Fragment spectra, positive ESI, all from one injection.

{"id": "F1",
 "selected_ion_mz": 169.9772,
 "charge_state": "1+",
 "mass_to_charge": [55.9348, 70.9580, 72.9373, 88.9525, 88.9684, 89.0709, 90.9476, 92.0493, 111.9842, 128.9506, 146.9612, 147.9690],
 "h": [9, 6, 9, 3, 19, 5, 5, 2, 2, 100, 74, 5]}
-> Reads as inorganic or metal-containing ion. RT 350 s.

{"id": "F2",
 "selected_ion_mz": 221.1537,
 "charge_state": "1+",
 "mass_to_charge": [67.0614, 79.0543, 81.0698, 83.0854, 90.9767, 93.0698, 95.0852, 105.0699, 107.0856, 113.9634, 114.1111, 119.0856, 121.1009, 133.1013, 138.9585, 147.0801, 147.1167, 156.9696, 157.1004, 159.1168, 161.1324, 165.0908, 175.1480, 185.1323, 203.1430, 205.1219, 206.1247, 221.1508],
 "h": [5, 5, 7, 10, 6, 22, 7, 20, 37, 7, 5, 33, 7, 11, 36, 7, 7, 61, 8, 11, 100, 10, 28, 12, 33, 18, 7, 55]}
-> Losses from the precursor: H2O to 203.1430, 2 H2O to 185.1323, CH2O2 to 175.1480, C2H4O2 to 161.1324. Small ions: 161.1324 C12H17+, 159.1168 C12H15+, 147.1167 C11H15+, 133.1013 C10H13+, 121.1009 C9H13+, 119.0856 C9H11+, 107.0856 C8H11+, 105.0699 C8H9+, 95.0852 C7H11+, 93.0698 C7H9+, 83.0854 C6H11+, 81.0698 C6H9+, 79.0543 C6H7+. RT 299 s.

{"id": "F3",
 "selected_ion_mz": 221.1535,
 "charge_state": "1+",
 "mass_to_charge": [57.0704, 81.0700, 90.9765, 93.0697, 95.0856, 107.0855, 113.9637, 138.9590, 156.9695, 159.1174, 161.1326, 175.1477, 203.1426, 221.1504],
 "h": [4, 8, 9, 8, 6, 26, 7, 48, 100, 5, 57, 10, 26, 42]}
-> Ion formula probably C14H21O2+. RT 323 s.

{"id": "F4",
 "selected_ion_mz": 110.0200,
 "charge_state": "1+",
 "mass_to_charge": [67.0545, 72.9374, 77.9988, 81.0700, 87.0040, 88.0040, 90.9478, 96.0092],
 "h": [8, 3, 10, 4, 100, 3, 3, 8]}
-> Probably not a sample metabolite as such: magnesium adduct ion, MgC2H4N3O+. This scan alone may not settle the call. RT 316 s.

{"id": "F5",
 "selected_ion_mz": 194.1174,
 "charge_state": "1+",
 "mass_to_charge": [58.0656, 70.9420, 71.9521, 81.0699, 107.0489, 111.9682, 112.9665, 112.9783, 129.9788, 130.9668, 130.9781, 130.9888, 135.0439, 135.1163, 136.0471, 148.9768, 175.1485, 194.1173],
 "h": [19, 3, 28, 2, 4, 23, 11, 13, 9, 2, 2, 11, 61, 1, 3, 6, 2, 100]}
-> Likely formula C11H16NO2 ([M]+, ion C11H16NO2+). RT 350 s.

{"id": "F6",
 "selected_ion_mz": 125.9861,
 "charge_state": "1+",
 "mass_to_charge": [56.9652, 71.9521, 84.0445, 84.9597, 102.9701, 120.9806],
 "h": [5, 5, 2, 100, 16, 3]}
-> Probably not a sample metabolite as such: calcium adduct ion, CaC3H4NO2+. RT 354 s.

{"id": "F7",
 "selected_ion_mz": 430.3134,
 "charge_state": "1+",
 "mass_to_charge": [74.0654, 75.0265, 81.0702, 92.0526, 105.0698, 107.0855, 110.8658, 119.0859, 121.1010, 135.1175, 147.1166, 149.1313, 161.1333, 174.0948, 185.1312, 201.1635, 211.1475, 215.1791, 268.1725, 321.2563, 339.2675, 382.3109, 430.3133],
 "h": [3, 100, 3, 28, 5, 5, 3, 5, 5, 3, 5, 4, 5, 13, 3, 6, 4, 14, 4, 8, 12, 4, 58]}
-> Likely formula C27H47NO3S ([M+H-2H2O]+, ion C27H44NOS+). RT 336 s.
Peaks: 75.0265 = C3H7S+; 92.0526 = C3H10NS+; 105.0698 = C8H9+; 107.0855 = C8H11+; 119.0859 = C9H11+; 121.1010 = C9H13+; 147.1166 = C11H15+; 161.1333 = C12H17+; 174.0948 = C8H16NOS+; 201.1635 = C15H21+; 215.1791 = C16H23+; 321.2563 = C24H33+; 339.2675 = C24H35O+; 430.3133 = C27H44NOS+ precursor
Possible structures for C27H47NO3S [M+H-2H2O]+ (probability): CSCCNC(=O)CCC(C)C1CCC2C3C(O)CC4CC(O)CCC4(C)C3CCC12C, p=24%; CSCCNC(=O)CCC(C)C1CCC2C3CC(O)C4CC(O)CCC4(C)C3CCC12C (in silico), p=11%; CSCCNC(=O)CCC(C)C1CCC2C3CCC4CC(O)CCC4(C)C3CC(O)C12C, p=4%; none of these, p=61%

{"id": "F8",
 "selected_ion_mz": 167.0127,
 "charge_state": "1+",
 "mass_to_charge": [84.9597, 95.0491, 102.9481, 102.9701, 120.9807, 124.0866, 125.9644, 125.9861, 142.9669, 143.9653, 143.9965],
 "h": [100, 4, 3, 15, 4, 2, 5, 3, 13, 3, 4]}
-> Reads as inorganic or metal-containing ion. RT 350 s.

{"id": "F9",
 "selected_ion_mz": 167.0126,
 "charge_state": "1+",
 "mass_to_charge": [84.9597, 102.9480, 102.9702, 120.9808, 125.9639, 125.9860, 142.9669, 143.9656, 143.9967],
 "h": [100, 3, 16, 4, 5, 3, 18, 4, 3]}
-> Reads as inorganic or metal-containing ion. RT 324 s.

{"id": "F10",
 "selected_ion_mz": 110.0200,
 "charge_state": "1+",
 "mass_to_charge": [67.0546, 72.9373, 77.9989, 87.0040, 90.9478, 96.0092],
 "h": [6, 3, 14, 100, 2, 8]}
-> Probably not a sample metabolite as such: magnesium adduct ion, MgC2H4N3O+. This scan alone may not settle the call. RT 339 s.

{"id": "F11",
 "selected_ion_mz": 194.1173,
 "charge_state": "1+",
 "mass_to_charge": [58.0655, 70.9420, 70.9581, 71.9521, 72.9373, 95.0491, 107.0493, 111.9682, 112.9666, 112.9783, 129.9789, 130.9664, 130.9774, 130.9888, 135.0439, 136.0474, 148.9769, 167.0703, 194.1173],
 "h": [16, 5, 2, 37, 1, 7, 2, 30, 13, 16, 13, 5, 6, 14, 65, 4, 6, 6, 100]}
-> Likely formula C11H16NO2 ([M]+, ion C11H16NO2+). RT 335 s.

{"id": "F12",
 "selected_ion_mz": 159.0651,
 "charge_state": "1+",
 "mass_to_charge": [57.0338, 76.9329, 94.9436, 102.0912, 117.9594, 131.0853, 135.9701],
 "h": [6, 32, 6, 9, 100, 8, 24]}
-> Reads as inorganic or metal-containing ion. RT 355 s.

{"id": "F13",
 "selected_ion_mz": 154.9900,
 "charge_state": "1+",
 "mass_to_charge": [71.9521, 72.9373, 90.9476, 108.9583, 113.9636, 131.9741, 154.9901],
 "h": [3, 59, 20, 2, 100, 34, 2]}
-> Reads as inorganic or metal-containing ion. RT 299 s.

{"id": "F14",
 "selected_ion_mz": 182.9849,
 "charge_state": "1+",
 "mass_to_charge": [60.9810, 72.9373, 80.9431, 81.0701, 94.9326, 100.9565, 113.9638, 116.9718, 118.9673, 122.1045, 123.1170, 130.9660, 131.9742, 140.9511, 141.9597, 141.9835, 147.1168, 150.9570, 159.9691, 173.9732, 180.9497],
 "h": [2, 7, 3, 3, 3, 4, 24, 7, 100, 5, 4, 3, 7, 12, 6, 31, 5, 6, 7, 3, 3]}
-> Reads as inorganic or metal-containing ion. RT 319 s.

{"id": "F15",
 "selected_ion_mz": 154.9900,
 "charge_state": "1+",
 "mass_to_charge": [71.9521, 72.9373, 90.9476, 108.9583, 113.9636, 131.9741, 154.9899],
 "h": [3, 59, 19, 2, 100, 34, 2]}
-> Reads as inorganic or metal-containing ion. RT 313 s.

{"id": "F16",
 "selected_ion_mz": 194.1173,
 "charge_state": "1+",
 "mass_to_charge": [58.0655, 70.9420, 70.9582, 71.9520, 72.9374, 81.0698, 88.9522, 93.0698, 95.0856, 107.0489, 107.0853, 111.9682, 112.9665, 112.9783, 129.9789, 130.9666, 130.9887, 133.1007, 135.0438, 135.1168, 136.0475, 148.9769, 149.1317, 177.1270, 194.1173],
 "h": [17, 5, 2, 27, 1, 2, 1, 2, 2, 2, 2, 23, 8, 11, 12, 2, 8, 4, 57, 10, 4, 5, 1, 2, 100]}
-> Likely formula C11H16NO2 ([M]+, ion C11H16NO2+). RT 312 s.

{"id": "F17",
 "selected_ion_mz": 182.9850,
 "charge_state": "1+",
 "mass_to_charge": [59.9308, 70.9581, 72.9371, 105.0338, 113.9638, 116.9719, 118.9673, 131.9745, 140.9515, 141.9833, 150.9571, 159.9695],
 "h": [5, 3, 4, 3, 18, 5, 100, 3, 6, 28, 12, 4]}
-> Reads as inorganic or metal-containing ion. RT 351 s.

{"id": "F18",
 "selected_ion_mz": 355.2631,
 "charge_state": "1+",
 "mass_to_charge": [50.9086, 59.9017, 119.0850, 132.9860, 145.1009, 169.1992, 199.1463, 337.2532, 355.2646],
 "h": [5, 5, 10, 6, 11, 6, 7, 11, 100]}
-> Ion formula probably C24H35O2+. RT 338 s.
Peaks: 119.0850 = C9H11+; 145.1009 = C11H13+; 337.2532 = C24H33O+; 355.2646 = C24H35O2+ precursor
Possible structures for C24H34O2 [M+H]+ (probability): CC(CCC(=O)O)C1CCC2C3=CCC4=CCCCC4(C)C3=CCC21C, p=6%; CC12CC(=O)CCC1(C)C1CCC3(C)C(C4CCC4C34CO4)C1C1CC12, p=4%; none of these, p=90%

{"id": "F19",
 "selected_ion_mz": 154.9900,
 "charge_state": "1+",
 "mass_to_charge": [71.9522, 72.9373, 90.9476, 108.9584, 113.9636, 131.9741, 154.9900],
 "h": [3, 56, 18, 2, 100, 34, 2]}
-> Reads as inorganic or metal-containing ion. RT 337 s.

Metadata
Source: Rattus
Instrument: Q Exactive
Study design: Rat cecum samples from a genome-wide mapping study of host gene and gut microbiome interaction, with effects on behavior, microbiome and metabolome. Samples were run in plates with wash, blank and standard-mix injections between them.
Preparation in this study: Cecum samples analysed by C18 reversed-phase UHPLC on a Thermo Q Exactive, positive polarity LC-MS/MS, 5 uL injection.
Material: cecum
Method: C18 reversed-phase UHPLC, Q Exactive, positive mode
Project: SEED - Rat Cecum
Keywords: SEED, CMI, rat, cecum
